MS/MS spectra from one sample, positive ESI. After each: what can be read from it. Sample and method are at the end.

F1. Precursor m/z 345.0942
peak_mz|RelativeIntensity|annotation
315.0556|0.055|
329.0667|0.075|C17H13O7+ (CH4 lost)
330.0721|1.000|
331.0768|0.210|
345.0976|0.619|C18H17O7+ (precursor)
Likely Eupatilin, COc1ccc(-c2cc(=O)c3c(O)c(OC)c(O)cc3o2)cc1OC or a close isomer (C18H16O7, [M+H]+). A better scan would help confirm this. Retention time: 12.8 min.
Possible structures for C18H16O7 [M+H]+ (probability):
- Eupatilin, COc1ccc(-c2cc(=O)c3c(O)c(OC)c(O)cc3o2)cc1OC 0.29
- Cirsilineol, COc1cc(-c2cc(=O)c3c(O)c(OC)c(OC)cc3o2)ccc1O 0.04
- something else 0.67

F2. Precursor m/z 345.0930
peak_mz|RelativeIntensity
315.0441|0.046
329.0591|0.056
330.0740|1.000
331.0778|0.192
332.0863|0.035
Likely Eupatilin, COc1ccc(-c2cc(=O)c3c(O)c(OC)c(O)cc3o2)cc1OC or a close isomer (C18H16O7, [M+H]+). Likely class: Flavonoids. Retention time: 12.8 min.
Possible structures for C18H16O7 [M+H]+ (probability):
- Eupatilin, COc1ccc(-c2cc(=O)c3c(O)c(OC)c(O)cc3o2)cc1OC 0.32
- Cirsilineol, COc1cc(-c2cc(=O)c3c(O)c(OC)c(OC)cc3o2)ccc1O 0.04
- something else 0.64

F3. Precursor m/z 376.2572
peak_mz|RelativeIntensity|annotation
163.1038|0.052|
209.1279|0.051|C11H17N2O2+
275.1881|0.061|
292.2014|0.130|C16H26N3O2+ (C5H8O lost)
293.1933|0.109|
293.2268|0.096|
302.1862|0.157|C17H24N3O2+ (C4H10O lost)
376.2591|1.000|C21H34N3O3+ (precursor)
[M+H]+ of C21H33N3O3; best candidate, uncertain: CC(C)(C)C(=O)Nc1cc(NC(=O)C(C)(C)C)cc(NC(=O)C(C)(C)C)c1. Likely class: Benzene and substituted derivatives. A better scan would help confirm this. Retention time: 12.8 min.
Possible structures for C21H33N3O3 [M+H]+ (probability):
- CC(C)(C)C(=O)Nc1cc(NC(=O)C(C)(C)C)cc(NC(=O)C(C)(C)C)c1 0.64
- something else 0.36

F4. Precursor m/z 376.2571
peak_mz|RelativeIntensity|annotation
191.1186|0.016|C11H15N2O+
209.1256|0.062|
218.1279|0.026|C12H16N3O+
275.1793|0.018|
280.1553|0.018|
292.2002|0.097|C16H26N3O2+ (C5H8O lost)
293.1866|0.131|
294.1910|0.025|
302.1829|0.165|C17H24N3O2+ (C4H10O lost)
303.1846|0.017|
358.2373|0.026|
376.2616|1.000|C21H34N3O3+ (precursor)
[M+H]+ of C21H33N3O3; best candidate, uncertain: CC(C)(C)C(=O)Nc1cc(NC(=O)C(C)(C)C)cc(NC(=O)C(C)(C)C)c1. A better scan would help confirm this. Retention time: 12.8 min.
Possible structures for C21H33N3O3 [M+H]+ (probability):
- CC(C)(C)C(=O)Nc1cc(NC(=O)C(C)(C)C)cc(NC(=O)C(C)(C)C)c1 0.50
- something else 0.50

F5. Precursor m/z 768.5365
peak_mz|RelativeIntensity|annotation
376.2608|1.000|
376.3762|0.055|C18H46N7O+
377.2669|0.251|
393.2887|0.607|
394.2792|0.231|
394.3899|0.047|C23H48N5+
[2M+NH4]+ of C21H33N3O3; best candidate, uncertain: CC(C)(C)C(=O)Nc1cc(NC(=O)C(C)(C)C)cc(NC(=O)C(C)(C)C)c1. Another ion of the same compound would help confirm this. Retention time: 12.8 min.

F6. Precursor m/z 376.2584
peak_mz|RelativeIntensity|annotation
57.0733|0.008|
126.0506|0.007|
134.0113|0.006|
208.1434|0.009|C11H18N3O+
209.1293|0.064|C11H17N2O2+
210.1262|0.006|
218.1297|0.016|C12H16N3O+
219.1165|0.009|
275.1728|0.022|C16H23N2O2+ from *c1cc(NC(=O)C(C)(C)C)cc(NC(=O)C(C)(C)C)c1
292.2025|0.103|
293.1877|0.115|
294.1928|0.022|
302.1850|0.122|C17H24N3O2+ (C4H10O lost)
303.1885|0.032|
343.2703|0.005|
358.2485|0.020|C21H32N3O2+ (H2O lost)
359.2585|0.018|
376.2593|1.000|C21H34N3O3+ (precursor)
Likely CC(C)(C)C(=O)Nc1cc(NC(=O)C(C)(C)C)cc(NC(=O)C(C)(C)C)c1 (C21H33N3O3, [M+H]+). Retention time: 12.8 min.
Possible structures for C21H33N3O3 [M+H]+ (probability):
- CC(C)(C)C(=O)Nc1cc(NC(=O)C(C)(C)C)cc(NC(=O)C(C)(C)C)c1 0.75
- something else 0.25

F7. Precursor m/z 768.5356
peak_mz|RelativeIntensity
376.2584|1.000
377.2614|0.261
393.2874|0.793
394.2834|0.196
[2M+NH4]+ of C21H33N3O3; best candidate, uncertain: CC(C)(C)C(=O)Nc1cc(NC(=O)C(C)(C)C)cc(NC(=O)C(C)(C)C)c1. Another ion of the same compound would help confirm this. Retention time: 12.9 min.

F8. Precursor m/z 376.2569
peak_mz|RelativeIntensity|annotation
57.0702|0.006|C4H9+ from *C(C)(C)C
208.1466|0.006|
209.1280|0.075|C11H17N2O2+
210.1353|0.008|
218.1265|0.009|C12H16N3O+
219.1286|0.006|
275.1762|0.015|C16H23N2O2+ from *c1cc(NC(=O)C(C)(C)C)cc(NC(=O)C(C)(C)C)c1
292.2015|0.087|C16H26N3O2+ from *Nc1cc(NC(=O)C(C)(C)C)cc(NC(=O)C(C)(C)C)c1
293.1868|0.094|
294.1911|0.022|
302.1862|0.124|C17H24N3O2+ (C4H10O lost)
303.1910|0.020|
343.2231|0.006|
358.2457|0.021|C21H32N3O2+ (H2O lost)
359.2465|0.006|
376.2593|1.000|C21H34N3O3+ (precursor)
Likely CC(C)(C)C(=O)Nc1cc(NC(=O)C(C)(C)C)cc(NC(=O)C(C)(C)C)c1 (C21H33N3O3, [M+H]+). Retention time: 12.9 min.
Possible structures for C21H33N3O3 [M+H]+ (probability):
- CC(C)(C)C(=O)Nc1cc(NC(=O)C(C)(C)C)cc(NC(=O)C(C)(C)C)c1 0.76
- something else 0.24

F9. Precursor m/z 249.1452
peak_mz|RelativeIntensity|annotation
79.0551|0.032|
83.0486|0.203|C5H7O+
95.0133|1.000|C5H3O2+
96.0146|0.050|
121.1029|0.035|
129.0706|0.032|
147.0790|0.134|C10H11O+
[M+H]+ of C15H20O3; best candidate, uncertain: 1-(furan-3-yl)-4,8-dimethylnon-7-ene-1,6-dione, CC(C)=CC(=O)CC(C)CCC(=O)c1ccoc1. Retention time: 13.0 min.
Possible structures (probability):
- 1-(furan-3-yl)-4,8-dimethylnon-7-ene-1,6-dione, CC(C)=CC(=O)CC(C)CCC(=O)c1ccoc1 as [M+H]+ 0.52
- Athanagrandione, CC(C)CC(=O)CC(C)(O)CCC(=O)c1ccoc1 as [M+H-H2O]+ 0.17
- something else 0.31

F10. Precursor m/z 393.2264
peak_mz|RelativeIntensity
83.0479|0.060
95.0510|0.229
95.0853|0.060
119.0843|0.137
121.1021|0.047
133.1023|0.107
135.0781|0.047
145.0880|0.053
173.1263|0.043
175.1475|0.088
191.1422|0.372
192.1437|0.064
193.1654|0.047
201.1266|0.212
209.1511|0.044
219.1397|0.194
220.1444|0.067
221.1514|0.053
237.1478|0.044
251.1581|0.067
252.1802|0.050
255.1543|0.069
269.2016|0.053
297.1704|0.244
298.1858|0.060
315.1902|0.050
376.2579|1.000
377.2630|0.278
Best ion formula, uncertain: C22H33O6+. Some main peaks are unassigned, so the spectrum may be mixed. Retention time: 13.2 min.

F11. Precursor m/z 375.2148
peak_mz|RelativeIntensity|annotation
67.0539|0.089|C5H7+
81.0676|0.099|
83.0481|0.546|C5H7O+
95.0495|1.000|C6H7O+
96.0521|0.083|
113.0962|0.073|C7H13O+
119.0856|0.138|C9H11+
133.1017|0.083|C10H13+
135.0789|0.089|C9H11O+
145.0957|0.076|
175.1499|0.103|C13H19+
177.1272|0.063|C12H17O+
191.1430|0.275|C13H19O+
201.1256|0.343|C14H17O+
203.1446|0.052|C14H19O+
213.1230|0.058|
219.1339|0.053|
233.1579|0.066|
241.1928|0.078|C18H25+
269.1868|0.058|C19H25O+
279.1785|0.055|
292.2012|0.086|
293.1909|0.081|C21H25O+ (CH6O4 lost)
297.1810|0.149|
302.1892|0.058|
315.1963|0.301|C20H27O3+ (C2H4O2 lost)
333.2106|0.061|
375.2101|0.049|
Best ion formula, uncertain: C22H31O5+. Retention time: 13.2 min.

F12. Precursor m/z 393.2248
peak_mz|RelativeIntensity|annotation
95.0486|0.432|C6H7O+
95.0760|0.071|
97.0697|0.057|
109.0984|0.058|
119.0846|0.132|C9H11+
123.1171|0.090|C9H15+
133.1002|0.283|C10H13+
134.1044|0.077|
141.0559|0.086|C7H9O3+
173.1286|0.106|
175.1489|0.204|C13H19+
176.1511|0.084|
189.0933|0.065|
191.1431|0.614|C13H19O+
192.1517|0.117|
201.1286|0.323|C14H17O+
202.1286|0.087|
203.1484|0.076|
209.1587|0.086|
219.1360|0.550|C14H19O2+
220.1429|0.077|
233.1513|0.060|C15H21O2+
251.1637|0.174|C15H23O3+
255.1635|0.098|
269.1897|0.065|C19H25O+
297.1720|0.362|C16H25O5+ (C6H8O lost)
376.2593|1.000|
377.2654|0.247|
Best ion formula, uncertain: C22H33O6+. Retention time: 13.2 min.
Possible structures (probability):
- Forskolin, C=CC1(C)CC(=O)C2(O)C(C)(O1)C(OC(C)=O)C(O)C1C(C)(C)CCC(O)C12C as [M+H-H2O]+ 0.30
- C=CC1(C)CC(=O)C2(O)C(C)(O1)C(OC(C)=O)C=C1C(C)(C)CCC(O)C12C as [M+H]+ 0.03
- something else 0.67

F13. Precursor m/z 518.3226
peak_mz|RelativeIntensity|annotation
85.0663|0.053|C5H9O+
86.0915|0.064|
104.1065|0.551|C5H14NO+
148.1065|0.056|
165.1299|0.076|
184.0750|1.000|
185.0780|0.075|
227.1228|0.076|
337.3078|0.062|C22H41O2+
500.3124|0.060|C26H47NO6P+ (H2O lost)
500.3823|0.053|
518.3203|0.310|C26H49NO7P+ (precursor)
Likely formula C26H48NO7P ([M+H]+, ion C26H49NO7P+). Likely class: Glycerophospholipids. Retention time: 14.3 min.

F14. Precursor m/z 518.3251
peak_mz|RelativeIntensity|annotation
85.0649|0.050|C5H9O+
104.1070|0.812|C5H14NO+
124.9984|0.056|C2H6O4P+
165.1210|0.064|
184.0736|1.000|
185.0712|0.054|
252.2598|0.047|
280.1329|0.053|
500.3207|0.078|
518.3224|0.461|C26H49NO7P+ (precursor)
Likely formula C26H48NO7P ([M+H]+, ion C26H49NO7P+). Retention time: 14.3 min.

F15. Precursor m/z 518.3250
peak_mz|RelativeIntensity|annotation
85.0631|0.047|C5H9O+
104.1063|0.716|C5H14NO+
105.1117|0.043|
125.0053|0.044|
165.1246|0.053|
184.0744|1.000|
185.0790|0.081|
500.3090|0.070|C26H47NO6P+ (H2O lost)
501.3068|0.053|
518.3234|0.424|C26H49NO7P+ (precursor)
Likely formula C26H48NO7P ([M+H]+, ion C26H49NO7P+). Likely class: Glycerophospholipids. Retention time: 14.3 min.

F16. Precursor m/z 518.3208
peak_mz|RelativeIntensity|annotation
86.0972|0.086|C5H12N+
104.1076|0.643|C5H14NO+
105.1096|0.080|
135.1042|0.038|
184.0737|1.000|
185.0799|0.075|
271.1417|0.043|
397.2284|0.040|
500.3105|0.057|C26H47NO6P+ (H2O lost)
518.3253|0.565|C26H49NO7P+ (precursor)
Likely formula C26H48NO7P ([M+H]+, ion C26H49NO7P+). Retention time: 14.3 min.

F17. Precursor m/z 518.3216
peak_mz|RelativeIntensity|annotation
86.0953|0.080|C5H12N+
93.0632|0.039|
104.1074|0.681|C5H14NO+
105.1097|0.047|
137.1318|0.034|
184.0728|1.000|C5H15NO4P+
251.1828|0.034|
327.1822|0.035|
500.3191|0.072|
501.3046|0.038|
501.3854|0.033|
Likely formula C26H48NO7P ([M+H]+, ion C26H49NO7P+). Likely class: Glycerophospholipids. Retention time: 14.4 min.

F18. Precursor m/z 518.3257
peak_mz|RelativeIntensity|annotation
86.0957|0.071|C5H12N+
104.1073|0.714|C5H14NO+
105.1135|0.037|
184.0745|1.000|
185.0763|0.089|
258.1030|0.038|
299.1804|0.032|
319.1547|0.036|
371.1546|0.035|
500.3024|0.052|
501.3181|0.048|
518.3235|0.469|C26H49NO7P+ (precursor)
Likely formula C26H48NO7P ([M+H]+, ion C26H49NO7P+). Retention time: 14.4 min.

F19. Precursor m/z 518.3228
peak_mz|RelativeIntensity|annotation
86.1003|0.040|
99.0454|0.043|C5H7O2+
104.1067|0.757|C5H14NO+
105.1086|0.061|
184.0726|1.000|C5H15NO4P+
258.1187|0.041|
288.1196|0.031|
500.3144|0.080|C26H47NO6P+ (H2O lost)
518.3253|0.483|C26H49NO7P+ (precursor)
Likely formula C26H48NO7P ([M+H]+, ion C26H49NO7P+). Retention time: 14.4 min.

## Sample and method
Species: Myoporum boninense
MS platform: micrOTOF-Q II
Study design: Leaf extracts of 291 species and subspecies of the plant tribe Myoporeae, mainly Eremophila, were profiled by untargeted LC-MS/MS to build a molecular network of chemical diversity. Samples are grouped by phylogenetic clade, leaf traits, pollination, distribution and traditional use. Pooled QC samples are included.
Sample metadata: setting: widespread; phylogenetic clade: ag; material: leaf extract
Dataset: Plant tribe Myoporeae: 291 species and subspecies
